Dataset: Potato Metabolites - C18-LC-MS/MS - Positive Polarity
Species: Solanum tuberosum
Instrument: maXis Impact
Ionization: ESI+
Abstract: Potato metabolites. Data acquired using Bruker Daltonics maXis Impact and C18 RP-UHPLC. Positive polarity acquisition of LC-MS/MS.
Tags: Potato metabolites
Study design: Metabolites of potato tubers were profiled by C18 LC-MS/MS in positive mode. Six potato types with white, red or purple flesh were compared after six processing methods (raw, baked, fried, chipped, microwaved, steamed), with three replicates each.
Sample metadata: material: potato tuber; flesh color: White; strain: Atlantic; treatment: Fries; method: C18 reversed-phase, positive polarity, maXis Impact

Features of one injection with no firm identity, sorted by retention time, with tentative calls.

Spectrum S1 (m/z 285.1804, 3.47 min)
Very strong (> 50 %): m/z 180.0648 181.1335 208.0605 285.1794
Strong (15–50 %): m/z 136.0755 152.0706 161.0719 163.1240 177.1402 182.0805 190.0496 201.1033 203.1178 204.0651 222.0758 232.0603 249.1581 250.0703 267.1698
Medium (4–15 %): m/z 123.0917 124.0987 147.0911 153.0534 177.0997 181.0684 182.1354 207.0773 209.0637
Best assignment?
Tentative composition C14H25N2O4+. A better scan would help confirm this.

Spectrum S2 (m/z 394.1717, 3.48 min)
Very strong (> 50 %): m/z 114.0551 [C5H8NO2+] 142.0499 [C6H8NO3+] 394.1700 [C17H24N5O6+ precursor]
Strong (15–50 %): m/z 143.0514 170.0434 [C5H6N4O3+•] 181.1455 [C9H17N4+] 225.1345 377.1404
Medium (4–15 %): m/z 84.0450 [C4H6NO+] 96.0443 [C5H6NO+] 112.0862 [C5H10N3+] 122.0955 [C8H12N+] 130.0509 [C5H8NO3+] 147.0937 184.0618 191.0798 192.0653 [C10H10NO3+] 202.1236 [C13H16NO+ (C4H8N4O5 lost)] 208.1067 [C10H14N3O2+ (C7H10N2O4 lost)] 218.0935 220.1068 [C11H14N3O2+ (C6H10N2O4 lost)] 221.1010 [C9H17O6+ (C8H7N5 lost)] 222.1030 [C14H12N3+ (C3H12N2O6 lost)] 233.0935 [C12H13N2O3+ (C5H11N3O3 lost)] 263.1081 331.1421 [C16H19N4O4+ (CH5NO2 lost)] 334.1376 [C16H20N3O5+ (CH4N2O lost)] 392.1864
What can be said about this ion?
C17H24N5O6+; most likely C17H23N5O6 as [M+H]+. No structure assigned. Likely class: Carboxylic acids and derivatives. A better scan would help confirm this. Confidence 0.70.

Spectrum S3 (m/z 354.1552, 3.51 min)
Very strong (> 50 %): m/z 192.1015 [C11H14NO2+ (C6H10O5 lost)] 354.1549 [C17H24NO7+ precursor]
Strong (15–50 %): m/z 114.1026 163.0872 174.0908 [C11H12NO+ (C6H12O6 lost)] 193.1354 225.1216 226.1294 264.1219 [C14H18NO4+ (C3H6O3 lost)]
Medium (4–15 %): m/z 110.0240 [C5H4NO2+] 148.0990 164.0767 175.0890 175.1192 178.1040 194.0890 205.0647 [C15H9O+ (C2H15NO6 lost)] 206.1125 207.1140 208.1198 209.1254 233.1290 246.1256 [C15H18O3+•] 250.1153 261.1316 [C12H21O6+ (C5H3NO lost)] 276.1283 294.1326 [C15H20NO5+ (C2H4O2 lost)] 335.1437
Which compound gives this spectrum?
Tentative composition C17H24NO7+. A better scan would help confirm this. Confidence 0.88.

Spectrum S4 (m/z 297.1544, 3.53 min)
Very strong (> 50 %): m/z 132.0802 [C9H10N+ (C4H11N3O4 lost)] 192.1014 [C11H14NO2+ (C2H7N3O2 lost)]
Strong (15–50 %): m/z 219.1126 [C12H15N2O2+ (CH6N2O2 lost)]
Medium (4–15 %): m/z 95.0607 [C5H7N2+] 108.0439 [C6H6NO+ (C7H15N3O3 lost)] 117.0580 118.0617 [C3H8N3O2+ (C10H13NO2 lost)] 120.0808 [C8H10N+ (C5H11N3O4 lost)] 133.0831 159.0913 [C10H11N2+ (C3H10N2O4 lost)] 160.0763 [C10H10NO+ (C3H11N3O3 lost)] 177.1019 [C10H13N2O+ (C3H8N2O3 lost)] 188.0723 193.1018 202.0962 [C11H12N3O+ (C2H9NO3 lost)] 205.0951 233.1253 [C8H17N4O4+ (C5H4 lost)] 234.1252 [C12H16N3O2+ (CH5NO2 lost)] 237.0867 [C11H13N2O4+ (C2H8N2 lost)] 262.1212 279.1422 297.1546 [C13H21N4O4+ precursor]
Weak (≤ 4 %): m/z 134.0572 157.0763 217.0969 220.1113 230.0903 237.1213
Which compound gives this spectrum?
Tentative composition C13H21N4O4+. Confidence 0.58.
Possible structures for C13H20N4O4 [M+H]+ (probability): COC(=O)C(CCCNC(=N)N)n1c(C=O)ccc1CO (in silico): 15%; other: 85%

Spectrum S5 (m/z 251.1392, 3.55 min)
Very strong (> 50 %): m/z 163.0392 [C9H7O3+ caffeoyl acylium]
Strong (15–50 %): m/z 117.0334 [C8H5O+ (C5H14N2O2 lost)] 135.0439 [C8H7O2+ (C5H12N2O lost)] 145.0284
Medium (4–15 %): m/z 89.0394 [C7H5+ (C6H14N2O3 lost)] 164.0421
Weak (≤ 4 %): m/z 107.0494
Identity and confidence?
[M+H]+ of C13H18N2O3, probably Caffeoyl putrescin, NCCCCNC(=O)C=Cc1ccc(O)c(O)c1. Confidence 0.88.
Possible structures for C13H18N2O3 [M+H]+ (probability): Caffeoyl putrescin, NCCCCNC(=O)C=Cc1ccc(O)c(O)c1: 88%; other: 12%

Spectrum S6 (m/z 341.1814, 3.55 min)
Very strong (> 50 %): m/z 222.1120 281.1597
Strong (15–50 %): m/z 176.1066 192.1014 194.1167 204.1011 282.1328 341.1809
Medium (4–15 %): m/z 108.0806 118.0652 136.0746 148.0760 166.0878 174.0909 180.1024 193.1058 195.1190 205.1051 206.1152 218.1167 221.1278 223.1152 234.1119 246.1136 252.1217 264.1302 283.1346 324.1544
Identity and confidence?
Mass differences fit C2H4O2 to 281.1597. Formula candidates: C15H25N4O5+ 0.61. Top candidate: [M+H]+ of C15H24N4O5. Under C15H25N4O5+: main product ions: 324.1544 C15H22N3O5+, 282.1328 C14H20NO5+, 281.1597 C13H21N4O3+, 246.1136 C14H16NO3+, 234.1119 C13H16NO3+, 222.1120 C12H16NO3+, 221.1278 C12H17N2O2+, 218.1167 C13H16NO2+, 204.1011 C12H14NO2+, 194.1167 C11H16NO2+, 192.1014 C11H14NO2+, 180.1024 C10H14NO2+, 176.1066 C11H14NO+, 174.0909 C11H12NO+, 148.0760 C9H10NO+, 118.0652 C8H8N+, 108.0806 C7H10N+.

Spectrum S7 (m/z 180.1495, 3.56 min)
Very strong (> 50 %): m/z 108.0686 [C6H8N2+•] 121.0752 [C7H9N2+ (C3H9N lost)]
Strong (15–50 %): m/z 107.0590 109.0760 [C6H9N2+ (C4H9N lost)] 133.0762 163.1228 [C10H15N2+ (NH3 lost)]
Medium (4–15 %): m/z 78.0346 [C5H4N+ (C5H14N2 lost)] 81.0470 93.0447 [C5H5N2+ (C5H13N lost)] 93.0581 94.0428 94.0676 96.0792 98.0608 110.0552 117.0529 119.0570 120.0773 122.0869 125.0749 133.1136 135.0674 135.0927 [C8H11N2+ (C2H7N lost)] 136.1109 [C9H14N+ (CH4N2 lost)] 147.0911 162.0540 164.0938 164.1236
What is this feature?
C10H18N3+; most likely C10H17N3 as [M+H]+. No structure assigned. Confidence 0.83.

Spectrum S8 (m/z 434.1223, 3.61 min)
Very strong (> 50 %): m/z 184.0422 [C8H10NO2S+] 185.0290 [C4H9O8+] 231.0429 [C8H11N2O4S+] 287.0703 [C11H15N2O5S+ (C5H9NO4 lost)]
Strong (15–50 %): m/z 114.0371 [C5H8NS+] 127.0383 [C6H7O3+] 130.0491 [C5H8NO3+] 131.0144 142.0303 143.0150 156.0471 [C7H10NOS+] 159.0121 [C6H7O3S+] 162.0223 [C5H8NO3S+] 179.0472 [C5H11N2O3S+] 202.0529 [C8H12NO3S+] 203.0491 233.0577 [C8H13N2O4S+] 305.0821 [C11H17N2O6S+ (C5H7NO3 lost)] 359.0900 [C14H19N2O7S+ (C2H5NO2 lost)]
Medium (4–15 %): m/z 116.0154 [C4H6NOS+] 126.0539 [C6H8NO2+] 157.0324 [C7H9O2S+] 187.0518 216.0600 217.0642 232.0464 269.0582 [C11H13N2O4S+ (C5H11NO5 lost)] 288.0696
Identity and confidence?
C16H24N3O9S+; most likely C16H23N3O9S as [M+H]+. No structure assigned. Confidence 0.76.

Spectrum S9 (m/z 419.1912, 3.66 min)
Very strong (> 50 %): m/z 148.1092 315.1813
Strong (15–50 %): m/z 97.0727 [C3H10N2Na+] 127.0397 [C6H7O3+] 149.1106 161.1043 163.0359 176.1028 [C6H14N3O3+] 186.0924 [C12H12NO+] 192.1077 204.0670 [C11H10NO3+] 205.1019 [C16H13+] 214.1237 [C14H16NO+] 217.1294 [C8H17N4O3+] 228.1363 [C13H19NNaO+ (C5H9N3O5 lost)] 231.1149 236.1017 238.1193 239.1242 254.0914 256.1318 268.1430 276.1045 331.1772 [C17H23N4O3+ (CH5NaO3 lost)] 359.1633 399.1774 417.1756 419.1870 [C18H28N4NaO6+ precursor]
Annotation?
Tentative composition C18H28N4NaO6+. Another ion of the same compound would help confirm this. Confidence 0.54.

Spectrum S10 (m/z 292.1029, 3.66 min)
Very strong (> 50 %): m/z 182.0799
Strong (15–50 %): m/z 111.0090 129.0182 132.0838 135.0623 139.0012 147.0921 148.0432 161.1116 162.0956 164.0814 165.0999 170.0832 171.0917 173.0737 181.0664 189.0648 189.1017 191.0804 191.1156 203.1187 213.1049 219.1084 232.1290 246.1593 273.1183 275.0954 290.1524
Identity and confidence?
Composition C11H18NO8+; not identified further. A better scan would help confirm this. Some main peaks are unassigned, so the spectrum may be mixed.

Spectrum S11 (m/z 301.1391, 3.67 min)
Very strong (> 50 %): m/z 299.1584
Strong (15–50 %): m/z 175.1244 177.1022 [C10H13N2O+ (C3H8O5 lost)] 194.0853 199.1071 [C9H15N2O3+ (C4H6O3 lost)] 204.0661 [C11H10NO3+ (C2H11NO3 lost)] 206.0442 [C10H8NO4+ (C3H13NO2 lost)] 215.0781 [C9H13NO5+•] 222.0738 230.0439 253.1537
Medium (4–15 %): m/z 107.0600 [C6H7N2+ (C7H14O6 lost)] 108.0683 [C6H8N2+•] 136.0393 [C7H6NO2+ (C6H15NO4 lost)] 147.0942 148.0954 164.0939 [C9H12N2O+•] 172.0895 [C12H12O+•] 175.0846 193.0952 205.0947 210.1002 [C10H14N2O3+•] 219.1104 221.1263 248.0549 266.0685 283.1662 301.1366 [C13H21N2O6+ precursor]
What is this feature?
Tentative composition C13H21N2O6+. A better scan would help confirm this. Confidence 0.70.

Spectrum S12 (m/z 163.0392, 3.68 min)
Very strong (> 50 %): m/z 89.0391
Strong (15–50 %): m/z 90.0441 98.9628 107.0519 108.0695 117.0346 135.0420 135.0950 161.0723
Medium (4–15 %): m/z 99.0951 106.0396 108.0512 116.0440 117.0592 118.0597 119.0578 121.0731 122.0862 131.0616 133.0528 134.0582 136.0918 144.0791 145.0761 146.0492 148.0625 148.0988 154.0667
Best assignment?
Composition C9H7O3+; not identified further. Some main peaks are unassigned, so the spectrum may be mixed.

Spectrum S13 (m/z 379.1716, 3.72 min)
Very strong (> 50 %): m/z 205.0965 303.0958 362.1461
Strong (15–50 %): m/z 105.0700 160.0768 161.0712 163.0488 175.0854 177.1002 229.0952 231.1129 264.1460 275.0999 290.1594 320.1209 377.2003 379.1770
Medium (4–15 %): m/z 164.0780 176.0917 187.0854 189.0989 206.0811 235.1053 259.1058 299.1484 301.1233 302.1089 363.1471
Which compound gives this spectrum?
Mass differences fit NH3 to 362.1461, C6H6 to 301.1233, C8H13NO5 to 176.0917. Fragments with one fitting formula: 105.0700 C8H9+.

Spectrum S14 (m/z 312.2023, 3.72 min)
Very strong (> 50 %): m/z 163.1230 [C10H15N2+ (C4H11N3O3 lost)] 253.1548 [C13H21N2O3+ (CH5N3 lost)]
Strong (15–50 %): m/z 175.1223 [C11H15N2+ (C3H11N3O3 lost)] 217.1337 [C13H17N2O+ (CH9N3O2 lost)] 235.1438 [C13H19N2O2+ (CH7N3O lost)] 260.1394 312.2022 [C14H26N5O3+ precursor]
Medium (4–15 %): m/z 147.0918 [C9H11N2+ (C5H15N3O3 lost)] 162.1150 [C10H14N2+•] 164.1253 189.1383 [C12H17N2+ (C2H9N3O3 lost)] 191.1172 [C11H15N2O+ (C3H11N3O2 lost)] 205.1357 218.1336 222.1710 [C11H20N5+ (C3H6O3 lost)] 236.1463 254.1577 277.1653 [C14H21N4O2+ (H2O + NH3 lost)] 278.1501 295.1768 [C14H23N4O3+ (NH3 lost)]
Weak (≤ 4 %): m/z 135.0912 148.0993 161.1068 187.1234 261.1416
What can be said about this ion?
Tentative composition C14H26N5O3+. Confidence 0.59.

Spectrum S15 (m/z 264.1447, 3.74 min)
Very strong (> 50 %): m/z 163.0487 [C6H5N5O+•] 205.0970 [C11H13N2O2+ (CH5N3 lost)]
Strong (15–50 %): m/z 108.0445 [C6H6NO+ (C6H12N4O lost)] 120.0432 120.0815 [C8H10N+ (C4H8N4O2 lost)] 134.0966 [C9H12N+ (C3H6N4O2 lost)] 135.0549 [C7H7N2O+ (C5H11N3O lost)] 135.0910 [C8H11N2+ (C4H7N3O2 lost)] 148.0759 [C9H10NO+ (C3H8N4O lost)] 174.1144 [C11H14N2+•] 180.1111 186.0879 201.1016 221.1288 264.1457 [C12H18N5O2+ precursor]
Medium (4–15 %): m/z 133.0800 136.0751 [C8H10NO+ (C4H8N4O lost)] 159.0913 [C10H11N2+ (C2H7N3O2 lost)] 163.0910 164.0490 176.0876 176.1162 177.1016 [C10H13N2O+ (C2H5N3O lost)] 181.0610 202.0981 [C11H12N3O+ (CH6N2O lost)] 203.1165 204.1149 246.0736
What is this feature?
Tentative composition C12H18N5O2+. Confidence 0.66.

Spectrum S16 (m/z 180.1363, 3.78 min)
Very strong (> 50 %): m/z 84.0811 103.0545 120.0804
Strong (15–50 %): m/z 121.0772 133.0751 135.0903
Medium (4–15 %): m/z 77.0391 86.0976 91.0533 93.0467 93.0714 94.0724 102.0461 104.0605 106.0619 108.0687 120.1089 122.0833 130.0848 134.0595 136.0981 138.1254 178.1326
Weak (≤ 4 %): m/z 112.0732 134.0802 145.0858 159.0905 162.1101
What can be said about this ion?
Fragments with one fitting formula: 120.0804 C8H10N+, 86.0976 C5H12N+, 84.0811 C5H10N+. Often a marker: 120.0804 (phenylalanine immonium), 84.0811 (lysine or pipecolate immonium); isomers are possible.

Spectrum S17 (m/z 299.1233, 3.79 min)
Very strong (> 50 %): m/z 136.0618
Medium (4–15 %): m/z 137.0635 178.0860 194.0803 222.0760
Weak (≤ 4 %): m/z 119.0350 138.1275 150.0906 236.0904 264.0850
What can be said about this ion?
Tentative composition C13H19N2O6+. A better scan would help confirm this.

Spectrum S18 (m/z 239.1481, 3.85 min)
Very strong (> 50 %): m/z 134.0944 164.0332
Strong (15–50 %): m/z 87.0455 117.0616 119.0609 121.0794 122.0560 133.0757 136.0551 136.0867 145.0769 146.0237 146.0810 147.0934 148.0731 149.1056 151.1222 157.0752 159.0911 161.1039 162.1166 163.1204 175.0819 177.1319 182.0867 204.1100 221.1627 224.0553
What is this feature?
Mass differences fit H2O + NH3 to 204.1100. Fragments with one fitting formula: 133.0757 C8H9N2+.

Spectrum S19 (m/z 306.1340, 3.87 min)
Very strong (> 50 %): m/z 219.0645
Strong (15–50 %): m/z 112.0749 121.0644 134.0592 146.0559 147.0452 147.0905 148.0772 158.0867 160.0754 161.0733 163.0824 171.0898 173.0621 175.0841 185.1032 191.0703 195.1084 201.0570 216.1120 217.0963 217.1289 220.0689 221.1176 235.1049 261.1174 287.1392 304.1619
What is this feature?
Tentative composition C16H20NO5+. A better scan would help confirm this.
